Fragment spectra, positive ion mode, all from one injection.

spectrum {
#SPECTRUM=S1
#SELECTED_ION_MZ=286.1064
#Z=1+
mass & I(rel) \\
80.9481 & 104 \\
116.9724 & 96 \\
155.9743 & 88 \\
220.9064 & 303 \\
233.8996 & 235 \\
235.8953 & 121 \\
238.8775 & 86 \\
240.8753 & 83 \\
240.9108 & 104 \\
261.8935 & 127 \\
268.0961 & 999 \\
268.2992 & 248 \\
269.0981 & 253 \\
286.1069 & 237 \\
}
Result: Likely formula C16H15NO4 ([M+H]+, ion C16H16NO4+). Some main peaks are unassigned, so the spectrum may be mixed. Retention 289 s.

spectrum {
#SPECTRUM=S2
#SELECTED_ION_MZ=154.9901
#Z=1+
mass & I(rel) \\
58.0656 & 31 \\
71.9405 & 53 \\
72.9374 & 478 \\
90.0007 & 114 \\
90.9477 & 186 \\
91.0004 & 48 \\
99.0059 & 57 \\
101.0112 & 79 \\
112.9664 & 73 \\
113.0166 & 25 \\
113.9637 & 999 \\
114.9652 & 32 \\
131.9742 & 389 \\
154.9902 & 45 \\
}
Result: Likely inorganic or metal-containing ion. (p = 0.80). Retention 289 s.

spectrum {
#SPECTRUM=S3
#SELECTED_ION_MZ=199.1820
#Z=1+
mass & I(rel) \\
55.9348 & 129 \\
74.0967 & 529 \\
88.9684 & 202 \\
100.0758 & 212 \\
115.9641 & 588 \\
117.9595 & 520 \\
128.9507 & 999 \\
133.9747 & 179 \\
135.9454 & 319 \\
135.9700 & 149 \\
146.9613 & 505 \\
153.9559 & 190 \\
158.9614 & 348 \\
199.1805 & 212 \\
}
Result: No formula scored well. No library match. Retention 295 s.

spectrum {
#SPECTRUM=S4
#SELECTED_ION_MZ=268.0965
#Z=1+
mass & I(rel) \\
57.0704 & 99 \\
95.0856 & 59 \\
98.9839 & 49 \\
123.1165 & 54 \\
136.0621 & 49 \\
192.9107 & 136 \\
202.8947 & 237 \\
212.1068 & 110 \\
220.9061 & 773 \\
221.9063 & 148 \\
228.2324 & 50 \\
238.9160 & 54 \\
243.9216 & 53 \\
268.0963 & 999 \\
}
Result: Ion formula probably C16H14NO3+. This scan alone may not settle the call. Some main peaks are unassigned, so the spectrum may be mixed. Retention 298 s.

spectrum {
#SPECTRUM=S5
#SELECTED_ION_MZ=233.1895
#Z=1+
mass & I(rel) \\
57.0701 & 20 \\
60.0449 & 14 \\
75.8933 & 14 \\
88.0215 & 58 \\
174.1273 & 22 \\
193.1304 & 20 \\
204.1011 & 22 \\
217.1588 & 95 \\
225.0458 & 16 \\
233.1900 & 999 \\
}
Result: Ion formula probably C16H25O+. Retention 299 s.

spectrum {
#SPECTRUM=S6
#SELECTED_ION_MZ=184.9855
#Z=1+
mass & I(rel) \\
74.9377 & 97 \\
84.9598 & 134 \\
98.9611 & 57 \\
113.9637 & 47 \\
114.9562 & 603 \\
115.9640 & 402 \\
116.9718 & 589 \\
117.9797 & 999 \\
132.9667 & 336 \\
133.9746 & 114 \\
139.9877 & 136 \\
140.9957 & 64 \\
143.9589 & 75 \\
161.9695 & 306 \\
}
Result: Likely inorganic or metal-containing ion. (p = 0.80). Retention 300 s.

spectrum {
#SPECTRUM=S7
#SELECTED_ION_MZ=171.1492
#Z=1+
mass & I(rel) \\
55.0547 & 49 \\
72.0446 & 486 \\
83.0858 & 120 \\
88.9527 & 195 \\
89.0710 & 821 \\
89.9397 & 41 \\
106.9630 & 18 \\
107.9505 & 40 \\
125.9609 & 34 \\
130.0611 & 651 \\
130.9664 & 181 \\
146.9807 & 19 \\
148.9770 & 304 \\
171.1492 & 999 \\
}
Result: Likely 3-Cyclohexyl-1,1-dimethylurea, CN(C)C(=O)NC1CCCCC1 (C9H18N2O, [M+H]+). (p = 0.74). Retention 300 s.
Ranked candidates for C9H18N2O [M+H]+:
- 3-Cyclohexyl-1,1-dimethylurea, CN(C)C(=O)NC1CCCCC1, p=0.74
- none of these, p=0.26
Peaks:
- 55.0547: C4H7+
- 72.0446: C3H6NO+
- 83.0858: C6H11+ (piece *C1CCCCC1)
- 89.0710: C3H9N2O+
- 171.1492: precursor

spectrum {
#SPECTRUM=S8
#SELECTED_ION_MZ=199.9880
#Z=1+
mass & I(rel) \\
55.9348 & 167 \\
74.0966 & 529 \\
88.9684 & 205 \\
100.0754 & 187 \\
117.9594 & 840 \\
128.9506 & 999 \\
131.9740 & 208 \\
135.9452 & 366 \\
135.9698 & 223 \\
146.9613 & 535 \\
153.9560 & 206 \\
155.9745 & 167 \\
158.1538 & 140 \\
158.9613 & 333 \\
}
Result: Likely inorganic or metal-containing ion. (p = 0.80). Retention 300 s.

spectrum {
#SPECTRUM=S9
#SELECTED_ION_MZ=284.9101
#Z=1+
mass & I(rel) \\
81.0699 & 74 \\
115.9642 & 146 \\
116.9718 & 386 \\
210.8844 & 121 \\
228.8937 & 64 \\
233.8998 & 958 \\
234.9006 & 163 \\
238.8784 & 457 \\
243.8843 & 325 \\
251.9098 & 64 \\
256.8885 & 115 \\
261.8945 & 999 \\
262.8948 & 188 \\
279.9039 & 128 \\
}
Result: Likely inorganic or metal-containing ion. (p = 0.80). Retention 301 s.

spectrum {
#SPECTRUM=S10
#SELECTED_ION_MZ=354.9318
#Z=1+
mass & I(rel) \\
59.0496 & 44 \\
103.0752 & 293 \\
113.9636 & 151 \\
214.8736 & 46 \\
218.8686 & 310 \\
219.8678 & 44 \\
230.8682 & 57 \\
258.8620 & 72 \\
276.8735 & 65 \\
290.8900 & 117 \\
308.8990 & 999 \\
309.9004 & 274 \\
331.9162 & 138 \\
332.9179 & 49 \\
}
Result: Likely inorganic or metal-containing ion. (p = 0.80). Retention 302 s.

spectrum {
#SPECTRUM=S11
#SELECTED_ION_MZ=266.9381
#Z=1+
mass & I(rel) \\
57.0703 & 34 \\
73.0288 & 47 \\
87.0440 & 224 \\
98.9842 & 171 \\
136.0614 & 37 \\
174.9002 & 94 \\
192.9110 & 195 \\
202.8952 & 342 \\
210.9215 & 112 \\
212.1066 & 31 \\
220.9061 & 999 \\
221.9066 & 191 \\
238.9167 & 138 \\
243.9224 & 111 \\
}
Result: Likely inorganic or metal-containing ion. (p = 0.80). Retention 302 s.

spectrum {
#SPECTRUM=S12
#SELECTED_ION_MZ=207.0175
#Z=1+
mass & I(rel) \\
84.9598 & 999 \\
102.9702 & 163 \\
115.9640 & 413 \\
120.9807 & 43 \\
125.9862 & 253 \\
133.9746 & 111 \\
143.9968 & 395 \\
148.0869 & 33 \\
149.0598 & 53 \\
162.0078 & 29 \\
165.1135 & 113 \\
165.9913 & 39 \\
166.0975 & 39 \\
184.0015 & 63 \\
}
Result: Likely inorganic or metal-containing ion. (p = 0.80). Retention 302 s.

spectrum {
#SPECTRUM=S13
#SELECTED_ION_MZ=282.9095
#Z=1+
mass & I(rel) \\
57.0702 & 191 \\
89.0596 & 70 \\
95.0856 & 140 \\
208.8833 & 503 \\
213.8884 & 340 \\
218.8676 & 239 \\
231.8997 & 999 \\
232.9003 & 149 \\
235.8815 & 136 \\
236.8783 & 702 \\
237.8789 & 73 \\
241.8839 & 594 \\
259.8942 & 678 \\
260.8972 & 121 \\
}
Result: Likely inorganic or metal-containing ion. (p = 0.80). Retention 302 s.

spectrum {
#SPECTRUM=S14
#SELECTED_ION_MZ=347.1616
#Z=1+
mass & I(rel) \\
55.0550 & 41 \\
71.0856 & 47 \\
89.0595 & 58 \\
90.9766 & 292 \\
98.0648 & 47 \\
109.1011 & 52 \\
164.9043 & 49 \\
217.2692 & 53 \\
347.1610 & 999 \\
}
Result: Ion formula probably C18H28KO4+. Another ion of the same compound would help confirm this. Retention 302 s.

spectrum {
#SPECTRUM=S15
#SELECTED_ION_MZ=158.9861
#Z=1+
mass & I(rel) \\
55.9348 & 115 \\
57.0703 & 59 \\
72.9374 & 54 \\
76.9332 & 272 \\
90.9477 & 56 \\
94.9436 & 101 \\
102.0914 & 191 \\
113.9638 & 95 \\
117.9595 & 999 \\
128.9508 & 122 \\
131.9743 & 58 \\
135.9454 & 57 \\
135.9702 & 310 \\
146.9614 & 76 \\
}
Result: Likely inorganic or metal-containing ion. (p = 0.80). Retention 303 s.

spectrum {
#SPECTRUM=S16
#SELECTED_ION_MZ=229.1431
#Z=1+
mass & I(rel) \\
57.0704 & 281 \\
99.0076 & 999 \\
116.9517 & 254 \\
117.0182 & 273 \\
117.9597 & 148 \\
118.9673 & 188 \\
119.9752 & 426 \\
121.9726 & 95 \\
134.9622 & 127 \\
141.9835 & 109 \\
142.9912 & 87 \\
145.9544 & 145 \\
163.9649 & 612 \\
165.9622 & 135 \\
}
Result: Likely formula C12H20O4 ([M+H]+, ion C12H21O4+). Some main peaks are unassigned, so the spectrum may be mixed. Retention 304 s.

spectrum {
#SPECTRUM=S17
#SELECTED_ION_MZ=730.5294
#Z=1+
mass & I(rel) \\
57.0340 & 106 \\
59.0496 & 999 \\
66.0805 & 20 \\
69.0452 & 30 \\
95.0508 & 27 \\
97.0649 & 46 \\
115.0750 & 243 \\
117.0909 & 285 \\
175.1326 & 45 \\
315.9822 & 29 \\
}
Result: Ion formula probably C36H76NO13+. (p = 0.67). Retention 305 s.
Ranked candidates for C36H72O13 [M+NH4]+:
- CC(O)COC(C)COC(C)COC(C)COC(C)COC(C)COC(C)COC(C)COC(C)COC(C)COC(C)COCC1CO1 (in silico), p=0.12
- none of these, p=0.88
Peaks:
- 57.0340: C3H5O+
- 59.0496: C3H7O+
- 97.0649: C6H9O+
- 115.0750: C6H11O2+
- 117.0909: C6H13O2+
- 175.1326: C9H19O3+

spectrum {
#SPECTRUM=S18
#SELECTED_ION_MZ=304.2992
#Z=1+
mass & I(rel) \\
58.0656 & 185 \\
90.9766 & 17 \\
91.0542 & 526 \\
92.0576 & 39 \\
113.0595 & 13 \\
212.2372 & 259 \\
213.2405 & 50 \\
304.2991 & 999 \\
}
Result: [M]+ of C21H38N; probably Benzododecinium, CCCCCCCCCCCC[N+](C)(C)Cc1ccccc1 or a near isomer. (p = 0.83). Retention 306 s.
Ranked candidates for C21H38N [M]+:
- Benzododecinium, CCCCCCCCCCCC[N+](C)(C)Cc1ccccc1, p=0.83
- none of these, p=0.17
Peaks:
- 58.0656: C3H8N+
- 91.0542: C7H7+
- 212.2372: C14H30N+
- 304.2991: precursor

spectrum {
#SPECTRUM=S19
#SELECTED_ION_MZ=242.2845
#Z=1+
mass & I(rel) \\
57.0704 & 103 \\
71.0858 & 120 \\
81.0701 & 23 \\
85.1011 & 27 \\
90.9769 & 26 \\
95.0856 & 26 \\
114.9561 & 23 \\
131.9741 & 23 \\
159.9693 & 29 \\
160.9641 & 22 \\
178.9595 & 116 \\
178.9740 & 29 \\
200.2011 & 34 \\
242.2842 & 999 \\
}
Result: The ion is C16H36N+. Retention 306 s.

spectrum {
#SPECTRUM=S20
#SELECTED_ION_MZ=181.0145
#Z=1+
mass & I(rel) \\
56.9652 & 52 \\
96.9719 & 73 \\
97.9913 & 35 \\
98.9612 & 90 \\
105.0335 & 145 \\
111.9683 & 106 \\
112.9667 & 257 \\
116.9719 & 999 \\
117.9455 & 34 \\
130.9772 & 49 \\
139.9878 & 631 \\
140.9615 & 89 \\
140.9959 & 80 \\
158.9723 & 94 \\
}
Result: Likely inorganic or metal-containing ion. (p = 0.80). Retention 306 s.

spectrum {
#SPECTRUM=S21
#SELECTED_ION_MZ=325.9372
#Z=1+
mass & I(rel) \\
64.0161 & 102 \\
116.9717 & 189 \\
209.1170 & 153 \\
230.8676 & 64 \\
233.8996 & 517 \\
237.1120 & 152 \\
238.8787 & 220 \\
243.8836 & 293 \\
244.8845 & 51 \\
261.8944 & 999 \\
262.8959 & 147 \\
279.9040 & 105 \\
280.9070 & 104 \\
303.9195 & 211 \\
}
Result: Likely inorganic or metal-containing ion. (p = 0.80). Retention 307 s.

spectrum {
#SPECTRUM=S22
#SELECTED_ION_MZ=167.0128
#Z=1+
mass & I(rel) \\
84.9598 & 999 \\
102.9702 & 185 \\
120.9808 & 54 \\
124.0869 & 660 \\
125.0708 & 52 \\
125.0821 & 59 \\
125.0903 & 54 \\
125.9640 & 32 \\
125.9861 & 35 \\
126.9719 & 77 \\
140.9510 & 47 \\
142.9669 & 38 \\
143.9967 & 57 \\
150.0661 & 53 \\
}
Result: Likely inorganic or metal-containing ion. (p = 0.80). Retention 307 s.

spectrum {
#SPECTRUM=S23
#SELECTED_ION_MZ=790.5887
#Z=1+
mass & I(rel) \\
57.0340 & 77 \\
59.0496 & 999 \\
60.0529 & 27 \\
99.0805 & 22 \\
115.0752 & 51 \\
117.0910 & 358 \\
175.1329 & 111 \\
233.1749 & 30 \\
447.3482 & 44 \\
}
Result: Likely CC(O)COC(C)COC(C)COC(C)COC(C)COC(C)COC(C)COC(C)COC(C)COC(C)COC(C)COC(C)COC(C)CO (C39H80O14, [M+NH4]+). (p = 0.77). Retention 308 s.
Ranked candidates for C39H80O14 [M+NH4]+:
- CC(O)COC(C)COC(C)COC(C)COC(C)COC(C)COC(C)COC(C)COC(C)COC(C)COC(C)COC(C)COC(C)CO, p=0.77
- none of these, p=0.23
Peaks:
- 57.0340: C3H5O+
- 59.0496: C3H7O+
- 115.0752: C6H11O2+
- 117.0910: C6H13O2+
- 175.1329: C9H19O3+

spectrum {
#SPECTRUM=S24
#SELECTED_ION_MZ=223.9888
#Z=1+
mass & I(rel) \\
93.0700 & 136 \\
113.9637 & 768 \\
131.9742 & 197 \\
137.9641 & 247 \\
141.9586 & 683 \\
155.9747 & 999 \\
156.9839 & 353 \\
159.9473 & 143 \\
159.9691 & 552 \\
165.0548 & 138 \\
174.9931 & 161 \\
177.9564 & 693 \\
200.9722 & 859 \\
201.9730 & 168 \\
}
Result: Likely inorganic or metal-containing ion. (p = 0.80). Retention 309 s.

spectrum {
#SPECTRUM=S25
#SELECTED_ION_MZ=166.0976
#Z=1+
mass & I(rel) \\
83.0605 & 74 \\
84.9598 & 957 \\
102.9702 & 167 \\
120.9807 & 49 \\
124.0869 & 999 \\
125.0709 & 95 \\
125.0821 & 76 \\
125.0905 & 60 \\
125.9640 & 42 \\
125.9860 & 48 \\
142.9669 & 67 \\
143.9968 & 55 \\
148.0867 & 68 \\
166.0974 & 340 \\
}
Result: Ion formula probably C8H12N3O+. Retention 309 s.

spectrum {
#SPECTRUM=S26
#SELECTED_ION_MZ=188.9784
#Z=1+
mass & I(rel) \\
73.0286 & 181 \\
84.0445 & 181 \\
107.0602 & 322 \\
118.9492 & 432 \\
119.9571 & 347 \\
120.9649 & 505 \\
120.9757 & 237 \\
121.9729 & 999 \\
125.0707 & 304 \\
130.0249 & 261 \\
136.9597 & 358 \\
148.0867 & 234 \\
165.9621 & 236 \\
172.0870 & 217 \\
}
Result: Likely inorganic or metal-containing ion. (p = 0.80). Retention 310 s.

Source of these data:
Source: Mus musculus
Mass spectrometer: Q Exactive
Study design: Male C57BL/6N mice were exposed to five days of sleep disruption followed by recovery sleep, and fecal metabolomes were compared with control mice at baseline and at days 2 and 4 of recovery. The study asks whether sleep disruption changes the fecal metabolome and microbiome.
Strain: C57BL/6N
Material: feces
Method: C18 UHPLC, Q Exactive, positive mode
Run type: standard
Study: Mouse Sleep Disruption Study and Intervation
